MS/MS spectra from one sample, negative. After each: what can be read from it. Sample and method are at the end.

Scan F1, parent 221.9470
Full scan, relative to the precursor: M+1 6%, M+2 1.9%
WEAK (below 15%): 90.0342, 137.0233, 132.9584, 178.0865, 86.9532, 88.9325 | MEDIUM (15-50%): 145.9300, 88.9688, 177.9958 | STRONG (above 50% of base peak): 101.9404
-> Reads as iron adduct ion (FeC4H6O7-). Estimated probability 0.80. It comes off at 547 s. Energy setting: 35.

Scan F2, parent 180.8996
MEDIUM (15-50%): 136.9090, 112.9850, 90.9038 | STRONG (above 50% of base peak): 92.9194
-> Reads as inorganic or metal-containing ion. Estimated probability 0.80. The spectrum may be mixed. It comes off at 551 s. Energy setting: 35.

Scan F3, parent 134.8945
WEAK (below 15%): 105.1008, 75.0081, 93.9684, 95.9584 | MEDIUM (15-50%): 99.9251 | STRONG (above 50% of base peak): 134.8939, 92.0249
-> Reads as inorganic or metal-containing ion. This scan alone may not settle the call. Estimated probability 0.78. The spectrum may be mixed. It comes off at 553 s. Energy setting: 35.

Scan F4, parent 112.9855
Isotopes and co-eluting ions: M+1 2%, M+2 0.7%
WEAK (below 15%): 54.9026, 60.9008, 96.8849, 108.9830 | MEDIUM (15-50%): 112.9849 [precursor], 84.9900 [CF3O- (loss of CO)] | STRONG (above 50% of base peak): 68.9952 [CF3- (loss of CO2)]
-> C2F3O2-; most likely C2HF3O2 as [M-H]-. No structure assigned. This scan alone may not settle the call. Estimated probability 0.91. It comes off at 550 s. Energy setting: 35.
Chance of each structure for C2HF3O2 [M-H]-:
Trifluoroacetic acid, O=C(O)C(F)(F)F 0.37
2,2-difluoro-2-hydroxyacetyl fluoride, O=C(F)C(O)(F)F 0.23
something else 0.40

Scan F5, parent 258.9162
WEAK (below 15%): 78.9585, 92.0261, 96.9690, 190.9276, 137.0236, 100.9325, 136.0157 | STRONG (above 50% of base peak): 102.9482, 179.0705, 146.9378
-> Reads as inorganic or metal-containing ion. Estimated probability 0.80. The spectrum may be mixed. It comes off at 546 s. Energy setting: 35.

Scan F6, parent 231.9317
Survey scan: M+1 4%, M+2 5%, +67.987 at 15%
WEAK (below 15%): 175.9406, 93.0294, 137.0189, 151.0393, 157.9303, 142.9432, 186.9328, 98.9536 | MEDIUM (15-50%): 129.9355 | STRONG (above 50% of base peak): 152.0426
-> Reads as inorganic or metal-containing ion. Estimated probability 0.80. It comes off at 551 s. Energy setting: 35.

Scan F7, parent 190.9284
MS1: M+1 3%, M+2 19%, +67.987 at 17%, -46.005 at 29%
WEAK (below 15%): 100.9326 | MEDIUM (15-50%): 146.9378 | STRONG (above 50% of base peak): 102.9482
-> Reads as inorganic or metal-containing ion. Estimated probability 0.80. It comes off at 551 s. Energy setting: 35.

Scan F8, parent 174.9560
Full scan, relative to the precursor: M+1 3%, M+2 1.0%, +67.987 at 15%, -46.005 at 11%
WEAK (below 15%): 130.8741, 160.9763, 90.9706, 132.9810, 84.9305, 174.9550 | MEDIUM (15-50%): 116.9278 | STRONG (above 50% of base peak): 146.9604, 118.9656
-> Reads as calcium adduct ion (CaC3H3O6-). Estimated probability 0.89. It comes off at 547 s. Energy setting: 35.

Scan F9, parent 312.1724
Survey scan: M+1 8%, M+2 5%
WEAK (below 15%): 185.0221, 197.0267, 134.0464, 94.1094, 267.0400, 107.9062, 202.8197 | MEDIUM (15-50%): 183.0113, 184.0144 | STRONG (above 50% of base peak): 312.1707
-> C17H27O3S-; most likely C17H28O3S as [M-H]-. No structure assigned. Likely class: Benzene and substituted derivatives. What was isolated is the M+1 isotope of that ion. Estimated probability 0.93. It comes off at 551 s. Energy setting: 35.

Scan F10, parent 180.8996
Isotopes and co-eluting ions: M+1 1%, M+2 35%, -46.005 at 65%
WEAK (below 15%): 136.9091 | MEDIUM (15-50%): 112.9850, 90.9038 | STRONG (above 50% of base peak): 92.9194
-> Reads as inorganic or metal-containing ion. Estimated probability 0.80. It comes off at 546 s. Energy setting: 35.

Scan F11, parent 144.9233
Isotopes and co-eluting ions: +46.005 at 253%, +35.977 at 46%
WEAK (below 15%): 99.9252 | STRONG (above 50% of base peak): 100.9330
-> Reads as inorganic or metal-containing ion. Estimated probability 0.80. It comes off at 553 s. Energy setting: 35.

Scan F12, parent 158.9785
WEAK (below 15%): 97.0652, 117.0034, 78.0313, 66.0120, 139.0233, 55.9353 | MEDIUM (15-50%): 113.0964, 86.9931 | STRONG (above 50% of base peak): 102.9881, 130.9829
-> Reads as magnesium adduct ion (MgC3H3O6-). Estimated probability 0.54. The spectrum may be mixed. It comes off at 549 s. Energy setting: 35.

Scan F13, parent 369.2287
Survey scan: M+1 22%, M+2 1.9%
WEAK (below 15%): 96.9593, 169.0861 [C9H13O3-], 187.1484 [C14H19-], 351.2159 [C20H31O5- (loss of H2O)], 195.1016 [C11H15O3-], 164.9262, 206.9593 | MEDIUM (15-50%): 311.1672, 145.0498 [C6H9O4-] | STRONG (above 50% of base peak): 369.2269 [precursor]
-> C20H33O6-; most likely C20H34O6 as [M-H]-. No structure assigned. Estimated probability 0.92. It comes off at 553 s. Energy setting: 35.
Chance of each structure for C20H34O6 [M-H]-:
CCCCCC=CCC(O)C=CC(O)C1CC(O)C(CCCC(=O)O)O1 0.15
CCCCCC(O)C=CC1C(O)CC2OC(C(O)CCCC(=O)O)CC21 0.12
CCCCCC(O)C=CC1OC(C(O)CC=CCCCC(=O)O)CC1O 0.05
CCCCCC=CCC(O)C=CC1OC(C(O)CCCC(=O)O)CC1O 0.03
something else 0.65

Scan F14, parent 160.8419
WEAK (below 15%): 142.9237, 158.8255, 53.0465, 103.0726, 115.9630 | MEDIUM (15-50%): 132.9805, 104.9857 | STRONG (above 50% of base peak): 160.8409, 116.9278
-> Reads as inorganic or metal-containing ion. Estimated probability 0.80. It comes off at 553 s. Energy setting: 35.

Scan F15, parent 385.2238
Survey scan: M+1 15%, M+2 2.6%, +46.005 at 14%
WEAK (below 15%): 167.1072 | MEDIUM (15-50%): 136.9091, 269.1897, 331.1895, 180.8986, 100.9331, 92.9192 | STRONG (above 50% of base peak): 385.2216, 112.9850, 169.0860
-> C20H33O7-; most likely C20H34O7 as [M-H]-. No structure assigned. It comes off at 555 s. Energy setting: 35.

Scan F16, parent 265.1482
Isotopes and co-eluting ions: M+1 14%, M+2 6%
WEAK (below 15%): 78.9586, 112.9850, 152.8941 | STRONG (above 50% of base peak): 96.9595 [HO4S-], 265.1467 [precursor]
-> C12H25O4S-; most likely C12H26O4S as [M-H]-. No structure assigned. Likely class: Organic sulfuric acids and derivatives. This scan alone may not settle the call. Estimated probability 0.89. It comes off at 550 s. Energy setting: 35.
Chance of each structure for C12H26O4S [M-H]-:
Dodecyl sulfate, CCCCCCCCCCCCOS(=O)(=O)O 0.30
dodecan-5-yl hydrogen sulfate, CCCCCCCC(CCCC)OS(=O)(=O)O 0.06
dodecan-6-yl hydrogen sulfate, CCCCCCC(CCCCC)OS(=O)(=O)O 0.05
dodecan-4-yl hydrogen sulfate, CCCCCCCCC(CCC)OS(=O)(=O)O 0.05
2-methylundecyl hydrogen sulfate, CCCCCCCCCC(C)COS(=O)(=O)O 0.03
something else 0.51

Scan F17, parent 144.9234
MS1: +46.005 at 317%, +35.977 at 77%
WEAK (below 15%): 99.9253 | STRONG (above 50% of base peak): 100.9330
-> Reads as inorganic or metal-containing ion. Estimated probability 0.80. It comes off at 548 s. Energy setting: 35.

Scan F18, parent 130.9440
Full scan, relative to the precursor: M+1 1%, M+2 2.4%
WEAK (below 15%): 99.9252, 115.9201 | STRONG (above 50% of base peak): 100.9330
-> Reads as inorganic or metal-containing ion. Estimated probability 0.80. It comes off at 550 s. Energy setting: 35.

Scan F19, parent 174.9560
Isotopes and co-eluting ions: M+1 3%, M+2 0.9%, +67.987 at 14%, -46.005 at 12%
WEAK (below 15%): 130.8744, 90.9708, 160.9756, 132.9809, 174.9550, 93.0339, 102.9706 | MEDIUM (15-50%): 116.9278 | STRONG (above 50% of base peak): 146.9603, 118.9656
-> Reads as calcium adduct ion (CaC3H3O6-). Estimated probability 0.89. It comes off at 552 s. Energy setting: 35.

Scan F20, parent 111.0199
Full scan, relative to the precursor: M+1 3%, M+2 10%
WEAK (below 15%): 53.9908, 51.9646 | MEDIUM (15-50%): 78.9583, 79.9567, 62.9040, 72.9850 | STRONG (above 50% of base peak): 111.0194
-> Reads as inorganic or metal-containing ion. Estimated probability 0.65. It comes off at 546 s. Energy setting: 35.

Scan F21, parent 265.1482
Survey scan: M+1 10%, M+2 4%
WEAK (below 15%): 78.9585, 112.9848 | STRONG (above 50% of base peak): 265.1466 [precursor], 96.9595 [HO4S-]
-> C12H25O4S-; most likely C12H26O4S as [M-H]-. No structure assigned. Likely class: Organic sulfuric acids and derivatives. This scan alone may not settle the call. Estimated probability 0.85. It comes off at 555 s. Energy setting: 35.
Chance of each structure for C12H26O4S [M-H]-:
Dodecyl sulfate, CCCCCCCCCCCCOS(=O)(=O)O 0.30
dodecan-5-yl hydrogen sulfate, CCCCCCCC(CCCC)OS(=O)(=O)O 0.07
dodecan-6-yl hydrogen sulfate, CCCCCCC(CCCCC)OS(=O)(=O)O 0.06
7-methylundecyl hydrogen sulfate, CCCCC(C)CCCCCCOS(=O)(=O)O 0.05
5-methylundecyl hydrogen sulfate, CCCCCCC(C)CCCCOS(=O)(=O)O 0.04
something else 0.48

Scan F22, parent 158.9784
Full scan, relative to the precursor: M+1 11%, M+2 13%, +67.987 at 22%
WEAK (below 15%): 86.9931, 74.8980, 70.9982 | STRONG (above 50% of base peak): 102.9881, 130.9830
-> Reads as magnesium adduct ion (MgC3H3O6-). Estimated probability 0.86. It comes off at 555 s. Energy setting: 35.

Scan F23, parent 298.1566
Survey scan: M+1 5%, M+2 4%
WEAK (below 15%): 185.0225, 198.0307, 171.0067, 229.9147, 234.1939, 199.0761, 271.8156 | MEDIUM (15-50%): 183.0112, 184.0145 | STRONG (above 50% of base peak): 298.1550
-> Composition C16H25O3S-; not identified further. What was isolated is the M+1 isotope of that ion. It comes off at 554 s. Energy setting: 35.

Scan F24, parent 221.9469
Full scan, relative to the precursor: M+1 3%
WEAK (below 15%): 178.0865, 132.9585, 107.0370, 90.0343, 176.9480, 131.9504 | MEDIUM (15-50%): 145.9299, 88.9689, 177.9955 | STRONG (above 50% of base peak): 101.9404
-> Reads as inorganic or metal-containing ion. Estimated probability 0.80. It comes off at 553 s. Energy setting: 35.

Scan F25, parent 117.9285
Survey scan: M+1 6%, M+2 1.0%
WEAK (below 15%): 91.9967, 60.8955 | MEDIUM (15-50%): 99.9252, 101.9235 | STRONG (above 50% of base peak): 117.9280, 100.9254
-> Reads as inorganic or metal-containing ion. This scan alone may not settle the call. Estimated probability 0.78. It comes off at 554 s. Energy setting: 35.

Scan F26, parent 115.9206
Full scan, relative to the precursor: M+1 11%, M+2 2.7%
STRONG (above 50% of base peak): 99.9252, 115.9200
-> Reads as inorganic or metal-containing ion. This scan alone may not settle the call. Estimated probability 0.78. It comes off at 553 s. Energy setting: 35.

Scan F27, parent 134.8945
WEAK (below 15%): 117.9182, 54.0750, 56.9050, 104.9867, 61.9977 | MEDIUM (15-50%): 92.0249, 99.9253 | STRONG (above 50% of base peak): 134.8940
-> Reads as inorganic or metal-containing ion. This scan alone may not settle the call. Estimated probability 0.78. The spectrum may be mixed. It comes off at 547 s. Energy setting: 35.

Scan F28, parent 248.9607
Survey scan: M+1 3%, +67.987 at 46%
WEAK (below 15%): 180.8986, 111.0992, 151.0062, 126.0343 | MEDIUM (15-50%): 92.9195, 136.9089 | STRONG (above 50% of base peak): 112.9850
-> Reads as inorganic or metal-containing ion. This scan alone may not settle the call. Estimated probability 0.78. It comes off at 549 s. Energy setting: 35.

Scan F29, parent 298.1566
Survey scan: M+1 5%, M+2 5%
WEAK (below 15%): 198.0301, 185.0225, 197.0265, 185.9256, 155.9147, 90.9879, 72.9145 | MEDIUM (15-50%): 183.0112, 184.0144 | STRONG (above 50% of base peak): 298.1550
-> C16H25O3S-; most likely C16H26O3S as [M-H]-. No structure assigned. Likely class: Benzene and substituted derivatives. What was isolated is the M+1 isotope of that ion. Estimated probability 0.93. It comes off at 549 s. Energy setting: 35.

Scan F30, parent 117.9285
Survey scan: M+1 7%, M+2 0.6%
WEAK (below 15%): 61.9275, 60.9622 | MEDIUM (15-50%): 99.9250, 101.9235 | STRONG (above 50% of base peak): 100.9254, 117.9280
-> Reads as inorganic or metal-containing ion. This scan alone may not settle the call. Estimated probability 0.78. It comes off at 549 s. Energy setting: 35.

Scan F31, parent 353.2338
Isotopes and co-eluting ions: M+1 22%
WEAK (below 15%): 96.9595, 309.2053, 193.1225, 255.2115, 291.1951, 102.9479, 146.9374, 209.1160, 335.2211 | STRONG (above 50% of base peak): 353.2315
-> Composition C20H33O5-; not identified further. It comes off at 554 s. Energy setting: 35.

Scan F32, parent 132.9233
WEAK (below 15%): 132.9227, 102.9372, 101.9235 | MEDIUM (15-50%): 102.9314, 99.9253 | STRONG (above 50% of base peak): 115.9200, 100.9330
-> Reads as inorganic or metal-containing ion. Estimated probability 0.80. It comes off at 551 s. Energy setting: 35.

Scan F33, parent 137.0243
WEAK (below 15%): 137.0237 [precursor], 99.9250, 108.0207, 78.9583, 92.9191 | STRONG (above 50% of base peak): 93.0341 [C6H5O- (loss of CO2)]
-> C7H5O3-; most likely C7H6O3 as [M-H]-. No structure assigned. This scan alone may not settle the call. Estimated probability 0.91. The spectrum may be mixed. It comes off at 549 s. Energy setting: 35.
Chance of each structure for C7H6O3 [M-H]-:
Salicylic acid, O=C(O)c1ccccc1O 0.32
4-Hydroxybenzoic acid, O=C(O)c1ccc(O)cc1 0.13
something else 0.55

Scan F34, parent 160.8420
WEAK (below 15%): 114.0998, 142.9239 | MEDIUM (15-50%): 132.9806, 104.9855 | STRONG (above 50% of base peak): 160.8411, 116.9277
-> Reads as inorganic or metal-containing ion. Estimated probability 0.80. It comes off at 547 s. Energy setting: 35.

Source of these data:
Organism or sample type: Homo sapiens
Mass spectrometer: Thermo Fusion Tribrid Orbitrap
Preparation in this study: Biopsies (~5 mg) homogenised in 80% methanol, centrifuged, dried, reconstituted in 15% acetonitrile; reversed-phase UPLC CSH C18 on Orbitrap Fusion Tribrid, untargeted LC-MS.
Clinical group: ulcerative colitis
Treatment: before FMT-AID
Material: colon biopsy
Sample metadata: chromatography: Reversed phase; ACQUITY UPLC CSH C18 (100 x 1 mm, 1.7 um); factor: Pre-FMT
Dataset: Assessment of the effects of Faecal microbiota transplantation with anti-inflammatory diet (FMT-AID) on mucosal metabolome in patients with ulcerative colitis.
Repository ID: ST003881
